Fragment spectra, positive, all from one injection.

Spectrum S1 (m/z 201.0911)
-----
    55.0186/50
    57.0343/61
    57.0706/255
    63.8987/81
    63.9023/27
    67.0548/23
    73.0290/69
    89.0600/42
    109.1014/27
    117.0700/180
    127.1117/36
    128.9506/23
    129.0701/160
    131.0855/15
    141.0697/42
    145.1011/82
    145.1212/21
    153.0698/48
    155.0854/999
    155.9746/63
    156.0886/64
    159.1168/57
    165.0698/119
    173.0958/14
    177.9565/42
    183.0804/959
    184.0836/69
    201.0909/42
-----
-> By mass alone: 155.0854 C12H11+, 145.1011 C11H13+, 129.0701 C10H9+, 117.0700 C9H9+, 73.0290 C3H5O2+, 57.0706 C4H9+. No formula scored well. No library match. RT 3.9 min.

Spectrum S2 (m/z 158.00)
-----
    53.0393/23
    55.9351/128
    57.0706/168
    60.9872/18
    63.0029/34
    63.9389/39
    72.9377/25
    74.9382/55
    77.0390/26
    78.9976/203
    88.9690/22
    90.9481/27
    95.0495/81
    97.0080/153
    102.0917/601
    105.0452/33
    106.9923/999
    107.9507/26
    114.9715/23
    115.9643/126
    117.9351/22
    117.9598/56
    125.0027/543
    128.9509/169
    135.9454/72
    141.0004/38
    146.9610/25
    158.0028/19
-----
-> Reads as inorganic or metal-containing ion. This scan alone may not settle the call. (p = 0.78). RT 3.9 min.

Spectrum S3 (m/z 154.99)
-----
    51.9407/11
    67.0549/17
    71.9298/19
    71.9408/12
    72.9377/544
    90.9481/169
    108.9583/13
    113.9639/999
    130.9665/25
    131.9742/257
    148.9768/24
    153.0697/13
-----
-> Reads as inorganic or metal-containing ion. (p = 0.80). RT 3.9 min.

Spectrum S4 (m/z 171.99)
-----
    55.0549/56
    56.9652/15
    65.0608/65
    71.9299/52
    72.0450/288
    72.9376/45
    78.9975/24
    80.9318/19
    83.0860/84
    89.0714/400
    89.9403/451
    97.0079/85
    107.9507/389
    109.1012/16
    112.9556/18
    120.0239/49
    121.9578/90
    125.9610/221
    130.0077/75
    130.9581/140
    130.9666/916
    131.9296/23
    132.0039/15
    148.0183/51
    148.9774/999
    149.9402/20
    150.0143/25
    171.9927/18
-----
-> Reads as inorganic or metal-containing ion. (p = 0.80). RT 3.9 min.

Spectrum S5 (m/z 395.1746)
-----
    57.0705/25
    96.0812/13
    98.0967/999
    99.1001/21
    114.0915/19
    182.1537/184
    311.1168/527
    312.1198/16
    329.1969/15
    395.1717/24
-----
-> By mass alone: 98.0967 C6H12N+. No formula scored well. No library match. RT 3.9 min.

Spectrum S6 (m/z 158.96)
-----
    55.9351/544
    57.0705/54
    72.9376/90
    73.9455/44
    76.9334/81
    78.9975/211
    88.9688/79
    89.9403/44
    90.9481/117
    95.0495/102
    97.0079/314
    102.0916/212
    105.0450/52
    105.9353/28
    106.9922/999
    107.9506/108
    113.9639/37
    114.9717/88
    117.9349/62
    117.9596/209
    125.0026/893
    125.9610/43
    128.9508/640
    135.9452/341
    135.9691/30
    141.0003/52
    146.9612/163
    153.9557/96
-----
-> Reads as calcium adduct ion (CaC4H2NO2Na+). (p = 0.69). RT 3.9 min.

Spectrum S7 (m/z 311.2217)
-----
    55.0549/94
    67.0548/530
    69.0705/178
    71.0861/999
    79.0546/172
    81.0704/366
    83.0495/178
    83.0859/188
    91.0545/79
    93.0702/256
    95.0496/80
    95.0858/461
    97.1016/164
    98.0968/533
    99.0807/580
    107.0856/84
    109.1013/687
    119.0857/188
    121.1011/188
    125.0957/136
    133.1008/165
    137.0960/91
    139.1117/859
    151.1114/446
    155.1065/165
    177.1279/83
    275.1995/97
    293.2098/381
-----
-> By mass alone: 139.1117 C9H15O+, 137.0960 C9H13O+, 121.1011 C9H13+, 119.0857 C9H11+, 109.1013 C8H13+, 107.0856 C8H11+, 99.0807 C6H11O+, 98.0968 C6H12N+, 97.1016 C7H13+, 95.0858 C7H11+, 95.0496 C6H7O+, 93.0702 C7H9+, 91.0545 C7H7+, 83.0859 C6H11+, 83.0495 C5H7O+, 81.0704 C6H9+, 79.0546 C6H7+, 71.0861 C5H11+, 69.0705 C5H9+, 67.0548 C5H7+. No formula scored well. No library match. RT 3.9 min.

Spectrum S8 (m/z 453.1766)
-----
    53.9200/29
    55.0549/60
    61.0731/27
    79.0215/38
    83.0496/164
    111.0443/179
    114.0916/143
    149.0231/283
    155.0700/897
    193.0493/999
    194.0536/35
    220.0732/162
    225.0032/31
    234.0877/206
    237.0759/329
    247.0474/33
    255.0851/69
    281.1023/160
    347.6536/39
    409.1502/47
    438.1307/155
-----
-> By mass alone: 114.0916 C6H12NO+, 111.0443 C6H7O2+, 83.0496 C5H7O+, 55.0549 C4H7+. No formula scored well. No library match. RT 4.0 min.

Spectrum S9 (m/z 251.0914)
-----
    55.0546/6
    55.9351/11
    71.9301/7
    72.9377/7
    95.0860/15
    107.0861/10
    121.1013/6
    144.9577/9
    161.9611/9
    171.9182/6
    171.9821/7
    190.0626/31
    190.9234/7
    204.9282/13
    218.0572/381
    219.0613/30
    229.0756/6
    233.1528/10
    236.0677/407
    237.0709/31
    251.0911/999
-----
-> No formula scored well. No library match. RT 4.0 min.

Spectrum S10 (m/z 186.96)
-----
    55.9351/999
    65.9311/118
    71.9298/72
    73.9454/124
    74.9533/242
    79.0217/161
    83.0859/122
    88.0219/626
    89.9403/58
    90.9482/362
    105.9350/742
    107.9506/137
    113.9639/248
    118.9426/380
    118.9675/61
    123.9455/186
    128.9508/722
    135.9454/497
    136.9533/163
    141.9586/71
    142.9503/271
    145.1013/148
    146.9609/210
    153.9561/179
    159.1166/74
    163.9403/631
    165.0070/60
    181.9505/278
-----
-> Reads as inorganic or metal-containing ion. (p = 0.80). RT 4.0 min.

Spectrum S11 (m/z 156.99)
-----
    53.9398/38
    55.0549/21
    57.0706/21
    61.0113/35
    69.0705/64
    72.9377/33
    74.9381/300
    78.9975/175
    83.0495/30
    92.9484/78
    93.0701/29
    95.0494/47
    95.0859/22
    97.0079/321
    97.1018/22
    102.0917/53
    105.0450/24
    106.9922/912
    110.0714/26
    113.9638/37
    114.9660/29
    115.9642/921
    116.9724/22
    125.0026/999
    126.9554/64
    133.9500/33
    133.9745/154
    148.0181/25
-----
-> No formula scored well. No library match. RT 4.0 min.

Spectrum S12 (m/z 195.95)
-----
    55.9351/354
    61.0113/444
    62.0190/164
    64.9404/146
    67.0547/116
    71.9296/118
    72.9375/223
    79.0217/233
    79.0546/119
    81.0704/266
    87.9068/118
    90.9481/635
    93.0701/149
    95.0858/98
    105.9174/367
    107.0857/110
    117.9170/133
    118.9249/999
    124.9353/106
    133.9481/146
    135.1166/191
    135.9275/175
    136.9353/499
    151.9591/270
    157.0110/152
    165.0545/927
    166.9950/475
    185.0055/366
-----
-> Reads as iron adduct ion (FeC4H4N4S+). (p = 0.96). RT 4.0 min.

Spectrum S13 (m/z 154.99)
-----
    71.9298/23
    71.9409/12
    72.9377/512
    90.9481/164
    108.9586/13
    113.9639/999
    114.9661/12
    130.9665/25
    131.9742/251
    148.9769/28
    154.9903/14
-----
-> Reads as inorganic or metal-containing ion. (p = 0.80). RT 4.0 min.

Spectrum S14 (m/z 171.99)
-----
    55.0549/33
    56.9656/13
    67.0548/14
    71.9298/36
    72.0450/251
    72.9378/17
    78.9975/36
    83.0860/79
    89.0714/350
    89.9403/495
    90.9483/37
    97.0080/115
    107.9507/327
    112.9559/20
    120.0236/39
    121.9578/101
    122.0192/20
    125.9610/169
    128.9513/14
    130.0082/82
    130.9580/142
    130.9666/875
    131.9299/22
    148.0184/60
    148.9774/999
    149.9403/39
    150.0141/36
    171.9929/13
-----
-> Reads as inorganic or metal-containing ion. (p = 0.80). RT 4.0 min.

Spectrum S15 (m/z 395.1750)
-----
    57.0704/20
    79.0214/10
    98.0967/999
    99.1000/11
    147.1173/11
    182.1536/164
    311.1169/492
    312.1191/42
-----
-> By mass alone: 98.0967 C6H12N+. No formula scored well. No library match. RT 4.0 min.

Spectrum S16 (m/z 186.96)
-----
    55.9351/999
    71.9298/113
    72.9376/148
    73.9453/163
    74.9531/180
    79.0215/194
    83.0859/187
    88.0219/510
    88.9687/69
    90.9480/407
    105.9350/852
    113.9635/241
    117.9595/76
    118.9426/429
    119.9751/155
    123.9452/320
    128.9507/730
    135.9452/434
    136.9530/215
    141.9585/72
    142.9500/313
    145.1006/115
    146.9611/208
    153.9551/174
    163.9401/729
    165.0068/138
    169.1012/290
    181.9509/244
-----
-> Reads as inorganic or metal-containing ion. (p = 0.80). RT 4.0 min.

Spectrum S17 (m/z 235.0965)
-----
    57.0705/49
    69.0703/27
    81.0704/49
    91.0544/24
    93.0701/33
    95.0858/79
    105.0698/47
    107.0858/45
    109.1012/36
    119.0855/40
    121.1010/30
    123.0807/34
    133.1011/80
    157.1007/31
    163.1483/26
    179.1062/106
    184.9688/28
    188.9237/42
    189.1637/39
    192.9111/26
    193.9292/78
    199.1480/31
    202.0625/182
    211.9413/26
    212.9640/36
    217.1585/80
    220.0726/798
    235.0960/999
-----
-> By mass alone: 133.1011 C10H13+, 119.0855 C9H11+, 107.0858 C8H11+, 105.0698 C8H9+, 95.0858 C7H11+, 81.0704 C6H9+, 57.0705 C4H9+. No formula scored well. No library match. RT 4.0 min.

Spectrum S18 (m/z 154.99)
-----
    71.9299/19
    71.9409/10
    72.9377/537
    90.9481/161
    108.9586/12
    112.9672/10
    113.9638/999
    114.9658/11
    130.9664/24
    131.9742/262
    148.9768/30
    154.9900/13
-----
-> Reads as inorganic or metal-containing ion. (p = 0.80). RT 4.0 min.

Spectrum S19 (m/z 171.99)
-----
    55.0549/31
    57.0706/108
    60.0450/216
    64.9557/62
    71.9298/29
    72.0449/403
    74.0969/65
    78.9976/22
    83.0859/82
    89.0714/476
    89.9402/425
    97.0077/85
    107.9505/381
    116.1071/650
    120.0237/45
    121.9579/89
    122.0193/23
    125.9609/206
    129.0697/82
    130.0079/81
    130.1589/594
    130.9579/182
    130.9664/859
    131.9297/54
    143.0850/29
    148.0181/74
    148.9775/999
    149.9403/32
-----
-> Reads as inorganic or metal-containing ion. (p = 0.80). RT 4.1 min.

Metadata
Sample origin: Euphorbiaceae
Instrument: Q-Exactive Plus
Preparation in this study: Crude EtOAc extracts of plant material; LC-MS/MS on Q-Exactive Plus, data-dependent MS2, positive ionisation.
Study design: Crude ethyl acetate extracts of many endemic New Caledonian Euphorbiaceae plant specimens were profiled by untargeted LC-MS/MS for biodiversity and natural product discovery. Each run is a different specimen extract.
Material: plant crude extract
Method: Q-Exactive Plus, ddMS2, positive mode
Extract: ethyl acetate
Setting: New Caledonia
Title: New Caledonian Euphorbiaceae part2
Repository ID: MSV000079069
